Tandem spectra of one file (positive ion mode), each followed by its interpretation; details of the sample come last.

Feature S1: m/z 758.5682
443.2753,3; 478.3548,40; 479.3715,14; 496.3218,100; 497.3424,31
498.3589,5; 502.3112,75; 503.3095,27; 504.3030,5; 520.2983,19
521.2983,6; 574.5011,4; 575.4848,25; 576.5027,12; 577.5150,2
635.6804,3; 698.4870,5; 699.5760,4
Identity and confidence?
Ion formula probably C42H81NO8P+. This scan alone may not settle the call. Some main peaks are unassigned, so the spectrum may be mixed. Retention 13.7 min.

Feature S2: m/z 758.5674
443.2557,2; 478.4130,37; 479.4035,12; 480.3672,2; 496.3965,100 = C29H54NO5+
497.3760,31 = C29H54O4P+; 498.4009,5; 502.3729,74; 503.3757,25; 504.3410,6 = C26H51NO6P+
519.3588,3; 520.3668,18; 521.3649,7 = C27H54O7P+; 574.6259,4 = C40H80N+; 575.5583,25 = C35H76O3P+
576.5616,10; 635.6154,3; 698.6160,4; 699.5823,3
Which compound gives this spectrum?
Ion formula probably C42H81NO8P+. This scan alone may not settle the call. Confidence 0.75. Retention 13.7 min.

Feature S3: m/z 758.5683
422.4988,2; 478.3773,38; 479.3729,12 = C29H51O5+; 480.3468,2; 496.3937,100 = C29H55NO3P+
497.3826,31; 498.3848,4; 502.3759,75; 503.3581,27; 504.3428,7 = C26H51NO6P+
519.3388,2; 520.3636,18; 521.3622,7 = C27H54O7P+; 574.5022,3; 575.5404,28 = C38H71O3+
576.5364,9 = C37H70NO3+; 577.5057,2; 635.6618,2; 698.5654,4; 699.6376,5
700.6088,2
Annotation?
Ion formula probably C42H81NO8P+. This scan alone may not settle the call. Confidence 0.77. Retention 13.7 min.

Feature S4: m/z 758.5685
422.4323,3; 478.4130,39; 479.3983,12; 496.3959,100; 497.3907,28
498.3994,5; 502.3785,69; 503.3571,23; 504.3828,5; 520.3765,17 = C27H55NO6P+
521.3421,7; 574.4976,4; 575.5466,25; 576.5412,11; 577.5646,2
698.5923,4; 699.6073,5
Best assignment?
Ion formula probably C42H81NO8P+. This scan alone may not settle the call. Confidence 0.76. Retention 13.7 min.

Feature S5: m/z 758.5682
422.4152,2; 443.4526,2; 478.3765,43; 479.3909,14; 496.3774,100 = C25H55NO6P+
497.3757,30 = C29H54O4P+; 498.3901,5 = C25H57NO6P+; 502.3727,75; 503.3746,24; 504.3600,5
519.3669,3; 520.3360,20 = C26H51NO7P+; 521.3151,7; 574.5170,4; 575.5444,26 = C38H71O3+
576.5505,12; 577.6344,3; 635.6599,2; 698.5535,5; 699.5264,4
700.6219,3
Identity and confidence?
Tentatively the lipid PC 34:2 (C42H80NO8P, [M+H]+). This scan alone may not settle the call. Confidence 0.58. Retention 13.7 min.

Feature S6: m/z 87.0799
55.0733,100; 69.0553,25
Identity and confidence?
The ion is C5H11O+. This scan alone may not settle the call. Some main peaks are unassigned, so the spectrum may be mixed. Retention 13.8 min.

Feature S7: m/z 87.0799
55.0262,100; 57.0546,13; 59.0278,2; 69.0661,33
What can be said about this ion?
The ion is C5H11O+. This scan alone may not settle the call. Some main peaks are unassigned, so the spectrum may be mixed. Retention 13.8 min.

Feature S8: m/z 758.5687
422.4023,2; 478.4203,41; 479.4156,14; 496.4271,100; 497.4102,29 = C30H58O3P+
498.3856,5; 502.3771,79; 503.3706,25; 504.3533,6; 519.3267,3
520.3471,19; 521.3218,7 = C26H50O8P+; 522.3217,2; 574.5723,4; 575.5613,24
576.5386,12; 577.5576,3; 635.6439,2; 698.5893,6; 699.6525,3
700.6301,3
Annotation?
Tentatively the lipid PC 34:2 (C42H80NO8P, [M+H]+). This scan alone may not settle the call. Confidence 0.58. Retention 13.8 min.

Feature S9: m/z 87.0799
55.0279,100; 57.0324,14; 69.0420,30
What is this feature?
Ion formula probably C5H11O+. This scan alone may not settle the call. Some main peaks are unassigned, so the spectrum may be mixed. Retention 13.8 min.

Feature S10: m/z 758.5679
478.3694,39; 479.3679,11 = C29H52O3P+; 496.3622,100; 497.3436,30; 498.3490,5
502.3325,75; 503.3331,26; 504.3217,6; 520.3167,19; 521.3008,7
574.5541,4 = C38H72NO2+; 575.5355,24; 576.4958,12; 577.4930,2; 635.5703,3
698.5811,3; 699.5312,4; 700.4951,3
What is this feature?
Ion formula probably C42H81NO8P+. This scan alone may not settle the call. Confidence 0.54. Retention 13.8 min.

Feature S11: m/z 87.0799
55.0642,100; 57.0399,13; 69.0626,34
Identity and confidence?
Ion formula probably C5H11O+. This scan alone may not settle the call. Some main peaks are unassigned, so the spectrum may be mixed. Retention 13.8 min.

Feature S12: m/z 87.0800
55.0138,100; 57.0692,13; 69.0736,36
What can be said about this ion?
C5H11O+; most likely C5H10O as [M+H]+. No structure assigned. Some main peaks are unassigned, so the spectrum may be mixed. Retention 13.9 min.

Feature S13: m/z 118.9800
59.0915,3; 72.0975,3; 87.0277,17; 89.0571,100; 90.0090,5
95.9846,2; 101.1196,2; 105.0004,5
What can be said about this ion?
Reads as inorganic or metal-containing ion. This scan alone may not settle the call. Confidence 0.78. Retention 13.9 min.

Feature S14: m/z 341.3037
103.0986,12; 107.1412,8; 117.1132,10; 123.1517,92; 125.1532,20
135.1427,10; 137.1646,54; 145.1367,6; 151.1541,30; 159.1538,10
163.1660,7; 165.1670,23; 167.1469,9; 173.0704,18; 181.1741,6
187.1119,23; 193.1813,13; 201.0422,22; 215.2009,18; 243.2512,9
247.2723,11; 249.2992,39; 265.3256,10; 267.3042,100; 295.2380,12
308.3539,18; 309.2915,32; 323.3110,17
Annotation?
Ion formula probably C21H41O3+. This scan alone may not settle the call. Some main peaks are unassigned, so the spectrum may be mixed. Retention 13.9 min.

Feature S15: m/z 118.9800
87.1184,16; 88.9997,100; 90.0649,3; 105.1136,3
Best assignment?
Reads as inorganic or metal-containing ion. This scan alone may not settle the call. Confidence 0.78. Retention 13.9 min.

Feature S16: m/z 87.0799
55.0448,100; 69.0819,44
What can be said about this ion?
Ion formula probably C5H11O+. Some main peaks are unassigned, so the spectrum may be mixed. Retention 13.9 min.

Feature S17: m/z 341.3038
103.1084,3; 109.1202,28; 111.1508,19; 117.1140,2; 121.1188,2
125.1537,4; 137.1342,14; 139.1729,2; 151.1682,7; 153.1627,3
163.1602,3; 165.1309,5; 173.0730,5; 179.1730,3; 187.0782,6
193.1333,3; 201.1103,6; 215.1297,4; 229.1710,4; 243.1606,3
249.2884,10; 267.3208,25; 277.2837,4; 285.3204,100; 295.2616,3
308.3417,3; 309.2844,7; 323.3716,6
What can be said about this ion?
Ion formula probably C21H41O3+. This scan alone may not settle the call. Some main peaks are unassigned, so the spectrum may be mixed. Retention 13.9 min.

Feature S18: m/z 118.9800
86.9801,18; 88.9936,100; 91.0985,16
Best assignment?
Reads as inorganic or metal-containing ion. This scan alone may not settle the call. Confidence 0.78. Retention 13.9 min.

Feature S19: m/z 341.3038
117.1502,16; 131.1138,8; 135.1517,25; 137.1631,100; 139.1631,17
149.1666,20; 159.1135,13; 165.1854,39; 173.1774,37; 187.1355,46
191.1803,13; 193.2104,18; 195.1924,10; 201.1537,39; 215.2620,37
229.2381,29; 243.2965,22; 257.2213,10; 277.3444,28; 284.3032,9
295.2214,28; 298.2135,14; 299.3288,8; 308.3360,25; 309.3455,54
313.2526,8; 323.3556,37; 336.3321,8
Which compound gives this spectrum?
Ion formula probably C21H41O3+. This scan alone may not settle the call. Some main peaks are unassigned, so the spectrum may be mixed. Retention 13.9 min.

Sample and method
Source: Homo sapiens
Instrument: LTQ Orbitrap Velos (Thermo Scientific)
Sample: material: maternal plasma
Data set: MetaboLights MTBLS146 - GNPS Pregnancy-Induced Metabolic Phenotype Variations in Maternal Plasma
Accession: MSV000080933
